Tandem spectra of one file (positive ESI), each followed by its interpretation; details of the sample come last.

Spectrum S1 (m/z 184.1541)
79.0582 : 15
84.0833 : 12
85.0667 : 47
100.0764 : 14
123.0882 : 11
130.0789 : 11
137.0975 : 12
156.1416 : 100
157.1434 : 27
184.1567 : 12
Not annotated. RT 2.5 min.

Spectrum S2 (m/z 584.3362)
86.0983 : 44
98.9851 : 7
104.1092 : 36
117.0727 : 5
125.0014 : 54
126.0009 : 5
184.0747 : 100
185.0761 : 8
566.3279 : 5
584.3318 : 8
Tentatively the lipid LPC 22:6;O (C30H50NO8P, [M+H]+). RT 2.7 min.
Peak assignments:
  584.3318 C30H51NO8P+ (precursor)
  566.3279 C30H49NO7P+ (loss of H2O)
  184.0747 C5H15NO4P+
  98.9851 H4O4P+
  86.0983 C5H12N+

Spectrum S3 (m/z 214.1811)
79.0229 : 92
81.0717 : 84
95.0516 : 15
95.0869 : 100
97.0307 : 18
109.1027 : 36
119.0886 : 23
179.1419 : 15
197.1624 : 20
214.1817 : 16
Best ion formula, uncertain: C12H24NO2+. RT 2.6 min.
Peak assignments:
  214.1817 C12H24NO2+ (precursor)
  109.1027 C8H13+ (loss of C4H11NO2)
  95.0869 C7H11+ (loss of C5H13NO2)
  81.0717 C6H9+ (loss of C6H15NO2)

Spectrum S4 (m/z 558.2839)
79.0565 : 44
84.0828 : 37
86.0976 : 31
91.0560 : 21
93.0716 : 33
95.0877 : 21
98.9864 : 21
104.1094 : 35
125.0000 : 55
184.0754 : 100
Small ions: 93.0716 C7H9+, 86.0976 C5H12N+. RT 2.7 min.

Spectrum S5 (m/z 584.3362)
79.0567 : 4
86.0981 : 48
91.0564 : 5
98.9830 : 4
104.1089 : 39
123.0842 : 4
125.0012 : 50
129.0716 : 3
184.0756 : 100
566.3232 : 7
Tentatively the lipid LPC 22:6;O (C30H50NO8P, [M+H]+). RT 2.7 min.
Peak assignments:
  566.3232 C30H49NO7P+ (loss of H2O)
  104.1089 C5H14NO+
  86.0981 C5H12N+

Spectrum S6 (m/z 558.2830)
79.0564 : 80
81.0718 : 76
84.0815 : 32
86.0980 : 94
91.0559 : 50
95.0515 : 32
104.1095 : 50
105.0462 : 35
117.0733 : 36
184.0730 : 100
Small ions: 86.0980 C5H12N+, 84.0815 C5H10N+, 81.0718 C6H9+. RT 2.6 min.

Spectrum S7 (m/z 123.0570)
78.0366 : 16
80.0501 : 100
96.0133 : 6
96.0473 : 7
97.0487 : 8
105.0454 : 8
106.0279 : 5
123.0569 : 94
Precursor loses CH3NO to 78.0366. Small ions: 80.0501 C5H6N+. RT 2.6 min.

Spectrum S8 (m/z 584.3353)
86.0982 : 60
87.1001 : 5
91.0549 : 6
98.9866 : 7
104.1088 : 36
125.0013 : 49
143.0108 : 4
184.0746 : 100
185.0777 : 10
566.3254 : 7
Tentatively the lipid LPC 22:6;O (C30H50NO8P, [M+H]+). RT 2.7 min.
Peak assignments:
  566.3254 C30H49NO7P+ (loss of H2O)
  184.0746 C5H15NO4P+
  143.0108 C2H8O5P+
  104.1088 C5H14NO+
  91.0549 C7H7+
  86.0982 C5H12N+

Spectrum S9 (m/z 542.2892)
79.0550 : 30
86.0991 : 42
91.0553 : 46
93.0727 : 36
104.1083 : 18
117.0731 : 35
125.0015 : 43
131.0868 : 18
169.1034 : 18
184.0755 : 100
Candidate ion formulas, none certain: C26H44N3O7S+, score 0.18. Small ions: 131.0868 C10H11+, 104.1083 C5H14NO+, 91.0553 C7H7+, 79.0550 C6H7+. RT 2.7 min.

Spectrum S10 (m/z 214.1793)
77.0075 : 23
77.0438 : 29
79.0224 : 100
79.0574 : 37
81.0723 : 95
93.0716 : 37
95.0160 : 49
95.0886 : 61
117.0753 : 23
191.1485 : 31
Ion C12H24NO2+, likely [M+NH4]+ of C12H20O2; structure open. Some main peaks are unassigned, so the spectrum may be mixed. RT 2.6 min.

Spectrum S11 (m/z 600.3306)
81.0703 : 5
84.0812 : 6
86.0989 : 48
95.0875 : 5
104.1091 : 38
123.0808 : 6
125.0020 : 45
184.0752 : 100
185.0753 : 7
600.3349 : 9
Composition C30H51NO9P+; not identified further. Class: Glycerophospholipids. RT 2.6 min.
Peak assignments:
  600.3349 C30H51NO9P+ (precursor)
  123.0808 C8H11O+
  95.0875 C7H11+
  84.0812 C5H10N+
  81.0703 C6H9+

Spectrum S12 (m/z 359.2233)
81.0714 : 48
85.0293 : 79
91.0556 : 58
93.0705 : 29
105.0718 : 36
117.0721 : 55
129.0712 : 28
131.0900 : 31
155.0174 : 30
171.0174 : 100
Small ions: 129.0712 C10H9+, 93.0705 C7H9+, 91.0556 C7H7+, 85.0293 C4H5O2+, 81.0714 C6H9+. RT 2.7 min.

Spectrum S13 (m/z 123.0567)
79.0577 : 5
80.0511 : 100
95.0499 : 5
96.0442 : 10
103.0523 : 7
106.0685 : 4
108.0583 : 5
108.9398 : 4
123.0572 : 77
Precursor loses HNCO to 80.0511. Small ions: 80.0511 C5H6N+. RT 2.7 min.

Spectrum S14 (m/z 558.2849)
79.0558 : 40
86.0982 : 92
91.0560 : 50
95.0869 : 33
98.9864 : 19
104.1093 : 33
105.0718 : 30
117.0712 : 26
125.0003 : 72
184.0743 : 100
Candidate ion formulas, none certain: C27H45NO9P+, score 0.13. Small ions: 117.0712 C9H9+, 95.0869 C7H11+, 86.0982 C5H12N+, 79.0558 C6H7+. RT 2.6 min.

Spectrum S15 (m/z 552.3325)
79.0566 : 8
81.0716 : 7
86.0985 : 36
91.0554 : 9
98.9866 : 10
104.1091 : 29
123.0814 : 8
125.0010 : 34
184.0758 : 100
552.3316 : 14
Tentatively the lipid PC 18:1;O (C26H50NO9P, [M+H]+). RT 2.6 min.
Peak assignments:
  552.3316 C26H51NO9P+ (precursor)
  123.0814 C8H11O+
  104.1091 C5H14NO+
  91.0554 C7H7+
  81.0716 C6H9+

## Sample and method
Organism or sample type: Mus musculus
Instrument: maXis
Material: heart tissue
Health: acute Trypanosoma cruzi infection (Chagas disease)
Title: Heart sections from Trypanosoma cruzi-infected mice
